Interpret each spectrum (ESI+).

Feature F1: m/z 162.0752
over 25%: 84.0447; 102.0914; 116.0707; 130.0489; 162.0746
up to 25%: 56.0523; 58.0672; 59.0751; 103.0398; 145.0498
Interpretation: Tentatively Glutamic acid gamma methyl ester, COC(=O)CCC(N)C(=O)O (C6H11NO4, [M+H]+). Likely class: Carboxylic acids and derivatives. Confidence 0.66. RT 22 s.
Fragment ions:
- 84.0447 C4H6NO+ loss of C2H6O3
- 103.0398 C4H7O3+ loss of C2H5NO
- 116.0707 C5H10NO2+ loss of CH2O2
- 130.0489 C5H8NO3+ loss of CH4O
- 145.0498 C6H9O4+ loss of NH3
- 162.0746 C6H12NO4+ precursor
Possible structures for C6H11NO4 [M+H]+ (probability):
- Glutamic acid gamma methyl ester, COC(=O)CCC(N)C(=O)O, p=0.66
- methyl glutamate, COC(=O)C(N)CCC(=O)O, p=0.03
- not listed, p=0.31

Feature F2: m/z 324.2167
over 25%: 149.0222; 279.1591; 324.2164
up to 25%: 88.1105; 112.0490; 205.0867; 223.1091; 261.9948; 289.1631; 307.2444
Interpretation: Ion formula probably C18H30NO4+. The call may need more than this one scan. RT 9 s.

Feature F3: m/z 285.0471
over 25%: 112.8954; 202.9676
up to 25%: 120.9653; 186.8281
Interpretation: Likely inorganic or metal-containing ion. Confidence 0.65. RT 22 s.

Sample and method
Organism or sample type: Homo sapiens
Study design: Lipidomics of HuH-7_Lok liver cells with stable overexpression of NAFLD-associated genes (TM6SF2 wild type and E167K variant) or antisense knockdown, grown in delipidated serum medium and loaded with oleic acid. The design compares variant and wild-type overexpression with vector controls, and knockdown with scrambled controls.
Sample metadata: dose: 200 uM; treatment: BSA-oleic acid; method: positive mode QTOF; genotype: empty vector; medium: delipidated serum DMEM; strain: HuH-7_Lok; time: 24 hours; material: cells
Title: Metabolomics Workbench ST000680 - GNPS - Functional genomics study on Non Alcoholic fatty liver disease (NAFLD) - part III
